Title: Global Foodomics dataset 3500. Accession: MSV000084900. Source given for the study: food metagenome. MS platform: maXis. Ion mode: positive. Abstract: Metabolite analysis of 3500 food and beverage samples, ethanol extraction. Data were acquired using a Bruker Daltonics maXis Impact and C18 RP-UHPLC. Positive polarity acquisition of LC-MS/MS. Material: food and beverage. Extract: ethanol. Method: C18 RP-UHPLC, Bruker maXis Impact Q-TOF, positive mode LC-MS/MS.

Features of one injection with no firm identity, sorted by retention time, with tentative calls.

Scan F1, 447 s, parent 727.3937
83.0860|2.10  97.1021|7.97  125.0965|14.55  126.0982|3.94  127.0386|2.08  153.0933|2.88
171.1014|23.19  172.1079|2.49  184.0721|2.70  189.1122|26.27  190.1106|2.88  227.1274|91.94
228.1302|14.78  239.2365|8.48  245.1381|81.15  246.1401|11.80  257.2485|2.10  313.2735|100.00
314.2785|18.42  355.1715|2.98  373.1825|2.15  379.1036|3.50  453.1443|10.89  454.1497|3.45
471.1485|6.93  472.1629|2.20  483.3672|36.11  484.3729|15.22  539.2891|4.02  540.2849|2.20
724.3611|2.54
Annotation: Main product ions: 313.2735 C19H37O3+, 245.1381 C12H21O5+, 227.1274 C12H19O4+. Tentatively the lipid SQDG 25:1;O2 (C34H62O14S, [M+H]+). (p = 0.53)

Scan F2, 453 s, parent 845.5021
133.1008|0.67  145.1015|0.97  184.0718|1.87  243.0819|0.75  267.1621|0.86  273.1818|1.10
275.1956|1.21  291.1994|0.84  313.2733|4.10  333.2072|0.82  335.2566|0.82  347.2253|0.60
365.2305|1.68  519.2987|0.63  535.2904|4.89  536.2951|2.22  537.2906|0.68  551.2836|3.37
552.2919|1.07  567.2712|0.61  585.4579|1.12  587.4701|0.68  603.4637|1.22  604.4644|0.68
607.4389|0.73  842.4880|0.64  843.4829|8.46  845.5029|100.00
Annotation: Small ions: 145.1015 C11H13+, 133.1008 C10H13+.

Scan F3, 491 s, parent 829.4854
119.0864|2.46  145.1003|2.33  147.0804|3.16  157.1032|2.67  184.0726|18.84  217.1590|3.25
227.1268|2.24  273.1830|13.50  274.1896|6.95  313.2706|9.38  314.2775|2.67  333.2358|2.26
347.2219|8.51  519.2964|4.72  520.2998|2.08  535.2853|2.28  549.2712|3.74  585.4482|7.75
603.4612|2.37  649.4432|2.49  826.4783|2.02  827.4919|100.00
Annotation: Tentative composition C41H75NaO13P+. A better scan would help confirm this.

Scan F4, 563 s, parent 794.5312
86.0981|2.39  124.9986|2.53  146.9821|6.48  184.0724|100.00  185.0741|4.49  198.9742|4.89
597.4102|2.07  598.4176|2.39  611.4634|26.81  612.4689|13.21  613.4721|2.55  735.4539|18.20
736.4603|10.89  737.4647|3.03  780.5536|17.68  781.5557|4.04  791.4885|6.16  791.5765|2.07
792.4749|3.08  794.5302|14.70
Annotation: Tentative composition C42H78NNaO9P+. This ion alone may not settle the call. (p = 0.82)

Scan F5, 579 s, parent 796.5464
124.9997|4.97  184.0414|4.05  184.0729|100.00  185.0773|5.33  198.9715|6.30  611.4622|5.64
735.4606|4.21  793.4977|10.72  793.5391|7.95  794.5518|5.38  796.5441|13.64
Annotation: Likely the lipid PC 36:5;O (C44H78NO9P, [M+H]+). A better scan would help confirm this. (p = 0.78)

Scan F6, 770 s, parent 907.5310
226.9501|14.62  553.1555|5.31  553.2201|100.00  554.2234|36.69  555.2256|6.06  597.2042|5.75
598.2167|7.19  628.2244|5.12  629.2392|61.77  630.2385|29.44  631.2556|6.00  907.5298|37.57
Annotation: Fragment formulas: 631.2556 C37H35N4O6+, 598.2167 C36H33NNaO6+. Tentative composition C55H72N4NaO6+. (p = 0.51).
Candidates for C55H72N4O6 [M+Na]+, with the chance of each: Pheophytin-b, C=Cc1c(C)c2cc3nc(c4c5[nH]c(cc6nc(cc1[nH]2)C(C=O)=C6CC)c(C)c5C(=O)C4C(=O)OC)C(CCC(=O)OCC=C(C)CCCC(C)CCCC(C)CCCC(C)C)C3C 12%; something else 88%
